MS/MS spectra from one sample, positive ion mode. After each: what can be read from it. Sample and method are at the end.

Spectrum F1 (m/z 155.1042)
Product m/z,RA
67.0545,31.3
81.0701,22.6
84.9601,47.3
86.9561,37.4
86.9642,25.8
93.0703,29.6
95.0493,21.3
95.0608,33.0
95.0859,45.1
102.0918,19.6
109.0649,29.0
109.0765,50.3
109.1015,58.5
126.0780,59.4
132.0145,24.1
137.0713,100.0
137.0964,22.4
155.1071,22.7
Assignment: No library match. No formula scored well. Small ions: 109.0765 C6H9N2+, 109.0649 C7H9O+, 102.0918 C5H12NO+, 95.0608 C5H7N2+, 95.0493 C6H7O+, 81.0701 C6H9+. tR 3.7 min.

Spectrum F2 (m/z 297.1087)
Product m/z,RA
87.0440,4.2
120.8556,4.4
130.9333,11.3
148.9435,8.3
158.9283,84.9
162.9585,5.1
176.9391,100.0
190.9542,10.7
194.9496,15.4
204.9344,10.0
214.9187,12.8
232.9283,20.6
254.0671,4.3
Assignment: Likely inorganic or metal-containing ion. (p = 0.80). tR 3.7 min.

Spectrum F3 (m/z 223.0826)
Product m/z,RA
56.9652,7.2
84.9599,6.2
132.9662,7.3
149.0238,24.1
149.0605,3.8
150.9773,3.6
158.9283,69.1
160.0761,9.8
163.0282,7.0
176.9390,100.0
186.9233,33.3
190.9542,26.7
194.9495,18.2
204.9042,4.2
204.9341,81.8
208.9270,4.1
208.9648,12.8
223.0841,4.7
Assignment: Likely inorganic or metal-containing ion. (p = 0.80). tR 3.7 min.

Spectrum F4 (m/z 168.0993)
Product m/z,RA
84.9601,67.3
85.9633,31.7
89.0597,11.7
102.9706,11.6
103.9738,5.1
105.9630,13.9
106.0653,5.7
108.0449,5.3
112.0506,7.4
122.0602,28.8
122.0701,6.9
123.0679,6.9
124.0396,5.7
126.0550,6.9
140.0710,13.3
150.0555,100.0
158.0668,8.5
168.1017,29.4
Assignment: Best ion formula, uncertain: C5H10N7+. A better scan would help confirm this. tR 3.8 min.

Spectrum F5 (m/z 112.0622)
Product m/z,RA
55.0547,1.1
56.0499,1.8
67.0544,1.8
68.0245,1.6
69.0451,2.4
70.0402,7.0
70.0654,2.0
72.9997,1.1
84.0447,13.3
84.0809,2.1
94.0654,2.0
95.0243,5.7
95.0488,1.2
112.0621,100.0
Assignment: The ion is C3H6N5+. tR 3.8 min.

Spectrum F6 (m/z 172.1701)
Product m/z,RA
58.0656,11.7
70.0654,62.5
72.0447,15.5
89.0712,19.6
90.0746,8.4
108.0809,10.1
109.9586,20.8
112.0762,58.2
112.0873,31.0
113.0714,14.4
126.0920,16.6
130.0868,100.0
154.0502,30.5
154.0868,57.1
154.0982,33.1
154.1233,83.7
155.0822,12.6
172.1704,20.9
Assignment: Ion C10H22NO+, likely [M+H]+ of C10H21NO; structure open. tR 3.8 min.

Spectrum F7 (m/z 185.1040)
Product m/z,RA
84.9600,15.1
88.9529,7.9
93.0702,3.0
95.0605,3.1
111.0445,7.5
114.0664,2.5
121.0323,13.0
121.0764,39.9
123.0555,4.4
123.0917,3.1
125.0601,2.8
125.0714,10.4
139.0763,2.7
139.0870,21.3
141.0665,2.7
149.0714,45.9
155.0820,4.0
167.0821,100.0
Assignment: Best ion formula, uncertain: C7H13N4O2+. Some main peaks are unassigned, so the spectrum may be mixed. tR 3.8 min.

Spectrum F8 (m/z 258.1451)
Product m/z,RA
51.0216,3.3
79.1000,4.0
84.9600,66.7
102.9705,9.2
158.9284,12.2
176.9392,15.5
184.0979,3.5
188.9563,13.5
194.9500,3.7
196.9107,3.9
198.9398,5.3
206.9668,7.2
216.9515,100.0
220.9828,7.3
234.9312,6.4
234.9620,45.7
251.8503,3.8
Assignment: Likely inorganic or metal-containing ion. (p = 0.80). tR 3.9 min.

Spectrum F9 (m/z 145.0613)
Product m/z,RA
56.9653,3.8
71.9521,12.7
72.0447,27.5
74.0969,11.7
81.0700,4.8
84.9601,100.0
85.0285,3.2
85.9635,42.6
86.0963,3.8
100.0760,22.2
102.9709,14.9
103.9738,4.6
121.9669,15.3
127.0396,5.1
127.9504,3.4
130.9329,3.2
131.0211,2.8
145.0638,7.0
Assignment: Best ion formula, uncertain: C5H9N2O3+. This spectrum alone may not be enough to confirm it. Some main peaks are unassigned, so the spectrum may be mixed. tR 4.0 min.

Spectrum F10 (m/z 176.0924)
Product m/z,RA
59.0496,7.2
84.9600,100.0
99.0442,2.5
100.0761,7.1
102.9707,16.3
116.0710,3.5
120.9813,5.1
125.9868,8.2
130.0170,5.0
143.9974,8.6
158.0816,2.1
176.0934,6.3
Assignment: Best ion formula, uncertain: C7H14NO4+. tR 4.0 min.

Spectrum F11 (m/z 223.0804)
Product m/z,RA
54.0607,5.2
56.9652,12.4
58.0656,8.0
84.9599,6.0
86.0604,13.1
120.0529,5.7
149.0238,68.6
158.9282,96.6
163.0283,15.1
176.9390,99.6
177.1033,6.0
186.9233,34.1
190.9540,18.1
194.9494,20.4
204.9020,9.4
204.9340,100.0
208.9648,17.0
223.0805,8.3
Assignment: Likely inorganic or metal-containing ion. (p = 0.80). tR 4.1 min.

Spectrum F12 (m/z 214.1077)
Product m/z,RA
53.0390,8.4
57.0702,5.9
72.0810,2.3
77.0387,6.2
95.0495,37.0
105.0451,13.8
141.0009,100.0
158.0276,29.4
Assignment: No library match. No formula scored well. Small ions: 105.0451 C6H5N2+, 95.0495 C6H7O+, 77.0387 C6H5+, 57.0702 C4H9+, 53.0390 C4H5+. tR 4.1 min.

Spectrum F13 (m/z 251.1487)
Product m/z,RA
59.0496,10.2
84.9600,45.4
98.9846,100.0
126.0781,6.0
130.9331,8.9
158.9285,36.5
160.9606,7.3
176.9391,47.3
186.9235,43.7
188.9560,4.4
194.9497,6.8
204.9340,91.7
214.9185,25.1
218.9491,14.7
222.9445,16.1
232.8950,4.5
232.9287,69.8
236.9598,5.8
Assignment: Likely inorganic or metal-containing ion. (p = 0.80). tR 4.2 min.

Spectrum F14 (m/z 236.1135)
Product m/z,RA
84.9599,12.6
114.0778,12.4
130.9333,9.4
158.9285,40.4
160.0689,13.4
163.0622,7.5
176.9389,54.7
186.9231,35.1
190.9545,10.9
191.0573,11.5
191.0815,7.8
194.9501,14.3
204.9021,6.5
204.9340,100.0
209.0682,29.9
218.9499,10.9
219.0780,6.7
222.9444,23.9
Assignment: Likely inorganic or metal-containing ion. (p = 0.80). tR 4.2 min.

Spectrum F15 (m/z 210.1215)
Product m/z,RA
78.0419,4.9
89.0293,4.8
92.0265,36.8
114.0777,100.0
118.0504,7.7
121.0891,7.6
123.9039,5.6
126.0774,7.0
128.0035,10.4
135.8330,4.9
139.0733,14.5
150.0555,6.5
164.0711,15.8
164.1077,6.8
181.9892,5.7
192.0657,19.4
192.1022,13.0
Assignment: Best ion formula, uncertain: C6H12N9+. This spectrum alone may not be enough to confirm it. (p = 0.80). tR 4.2 min.

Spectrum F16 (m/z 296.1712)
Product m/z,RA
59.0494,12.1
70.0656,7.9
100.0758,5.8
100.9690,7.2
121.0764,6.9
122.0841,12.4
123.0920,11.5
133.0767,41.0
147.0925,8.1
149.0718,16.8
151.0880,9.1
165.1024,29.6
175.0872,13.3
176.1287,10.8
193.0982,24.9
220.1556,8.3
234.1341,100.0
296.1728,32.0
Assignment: The ion is C12H26NO7+. A better scan would help confirm this. tR 4.3 min.

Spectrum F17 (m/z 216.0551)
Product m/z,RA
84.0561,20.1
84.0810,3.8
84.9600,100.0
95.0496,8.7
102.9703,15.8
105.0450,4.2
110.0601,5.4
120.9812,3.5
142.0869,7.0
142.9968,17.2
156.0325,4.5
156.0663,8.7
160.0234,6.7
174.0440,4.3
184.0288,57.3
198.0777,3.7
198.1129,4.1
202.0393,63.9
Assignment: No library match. No formula scored well. Neutral losses: CH4O to 184.0288. Small ions: 156.0663 C7H10NO3+, 142.0869 C7H12NO2+, 110.0601 C6H8NO+, 95.0496 C6H7O+, 84.0561 C3H6N3+. tR 4.3 min.

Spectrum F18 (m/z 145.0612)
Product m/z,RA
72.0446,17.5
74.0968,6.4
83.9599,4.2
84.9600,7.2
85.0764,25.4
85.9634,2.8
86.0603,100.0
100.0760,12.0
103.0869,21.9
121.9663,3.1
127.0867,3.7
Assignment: Best ion formula, uncertain: C5H9N2O3+. (p = 0.82). tR 4.3 min.
Annotated peaks: 72.0446 = C3H6NO+ (C2H3NO2 lost); 86.0603 = C4H8NO+ (CHNO2 lost)

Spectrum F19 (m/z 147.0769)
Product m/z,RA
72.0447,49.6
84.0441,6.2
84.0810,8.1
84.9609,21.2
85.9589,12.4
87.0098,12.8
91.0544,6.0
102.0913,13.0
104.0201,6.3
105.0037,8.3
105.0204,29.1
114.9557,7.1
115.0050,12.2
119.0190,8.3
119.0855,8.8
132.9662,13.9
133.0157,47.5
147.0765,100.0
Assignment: Ion C5H11N2O3+, likely [M+H]+ of C5H10N2O3; structure open. tR 4.3 min.

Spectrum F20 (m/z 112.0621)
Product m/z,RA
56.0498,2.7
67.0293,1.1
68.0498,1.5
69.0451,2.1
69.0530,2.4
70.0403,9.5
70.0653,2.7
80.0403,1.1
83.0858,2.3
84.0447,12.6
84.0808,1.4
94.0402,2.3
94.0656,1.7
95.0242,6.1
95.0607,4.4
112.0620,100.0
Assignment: The ion is C3H6N5+. tR 4.4 min.

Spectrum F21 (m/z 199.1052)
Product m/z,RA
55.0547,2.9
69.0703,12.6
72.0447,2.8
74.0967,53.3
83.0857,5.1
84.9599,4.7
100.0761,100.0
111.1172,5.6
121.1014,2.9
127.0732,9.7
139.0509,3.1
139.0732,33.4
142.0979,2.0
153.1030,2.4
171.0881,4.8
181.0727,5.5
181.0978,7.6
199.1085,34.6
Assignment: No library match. No formula scored well. Small ions: 100.0761 C5H10NO+, 74.0967 C4H12N+, 69.0703 C5H9+. tR 4.4 min.

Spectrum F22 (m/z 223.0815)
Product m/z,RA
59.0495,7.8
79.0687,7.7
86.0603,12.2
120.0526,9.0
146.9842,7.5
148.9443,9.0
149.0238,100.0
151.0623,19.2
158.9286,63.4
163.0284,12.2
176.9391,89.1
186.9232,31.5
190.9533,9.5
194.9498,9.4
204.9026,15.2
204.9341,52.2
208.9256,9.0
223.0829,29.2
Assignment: Likely inorganic or metal-containing ion. (p = 0.80). tR 4.5 min.

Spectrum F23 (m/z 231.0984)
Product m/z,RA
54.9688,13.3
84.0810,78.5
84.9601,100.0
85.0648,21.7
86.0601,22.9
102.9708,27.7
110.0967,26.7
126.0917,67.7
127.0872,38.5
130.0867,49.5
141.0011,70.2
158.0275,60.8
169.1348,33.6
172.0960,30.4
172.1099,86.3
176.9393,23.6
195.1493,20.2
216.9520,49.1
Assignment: The ion is C9H15N2O5+. A better scan would help confirm this. tR 4.6 min.

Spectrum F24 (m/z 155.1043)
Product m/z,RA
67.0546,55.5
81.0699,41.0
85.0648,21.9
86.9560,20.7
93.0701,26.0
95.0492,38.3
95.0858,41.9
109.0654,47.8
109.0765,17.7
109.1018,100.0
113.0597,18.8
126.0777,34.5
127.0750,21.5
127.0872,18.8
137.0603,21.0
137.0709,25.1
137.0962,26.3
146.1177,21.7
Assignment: Ion C9H15O2+, likely [M+H]+ of C9H14O2; structure open. (p = 0.80). tR 4.6 min.
Annotated peaks: 67.0546 = C5H7+ (C4H8O2 lost); 81.0699 = C6H9+ (C3H6O2 lost); 85.0648 = C5H9O+ (C4H6O lost); 93.0701 = C7H9+ (C2H6O2 lost); 95.0492 = C6H7O+ (C3H8O lost); 95.0858 = C7H11+ (C2H4O2 lost); 109.0654 = C7H9O+ (C2H6O lost); 109.1018 = C8H13+ (CH2O2 lost); 113.0597 = C6H9O2+ (C3H6 lost); 127.0750 = C7H11O2+ (C2H4 lost); 137.0962 = C9H13O+ (H2O lost)

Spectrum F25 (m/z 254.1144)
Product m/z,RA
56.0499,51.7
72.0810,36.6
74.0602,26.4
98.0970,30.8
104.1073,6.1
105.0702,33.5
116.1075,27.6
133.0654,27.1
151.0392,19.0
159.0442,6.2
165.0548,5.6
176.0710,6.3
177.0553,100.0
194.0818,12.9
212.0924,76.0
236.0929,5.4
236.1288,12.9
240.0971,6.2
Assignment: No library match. Formula candidates: C11H16N3O4+ 0.74. The first would be C11H15N3O4 as [M+H]+. If C11H16N3O4+: main product ions: 212.0924 C10H14NO4+, 194.0818 C10H12NO3+, 177.0553 C10H9O3+, 176.0710 C10H10NO2+, 165.0548 C9H9O3+, 159.0442 C10H7O2+, 151.0392 C8H7O3+, 133.0654 C9H9O+, 105.0702 C8H9+, 98.0970 C6H12N+, 74.0602 C3H8NO+, 72.0810 C4H10N+, 56.0499 C3H6N+. tR 4.6 min.

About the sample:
Mass spectrometer: Q Exactive
Preparation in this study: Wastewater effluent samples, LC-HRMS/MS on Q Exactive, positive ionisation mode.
Method: positive mode LC-MS/MS Q Exactive
Material: wastewater effluent
Dataset: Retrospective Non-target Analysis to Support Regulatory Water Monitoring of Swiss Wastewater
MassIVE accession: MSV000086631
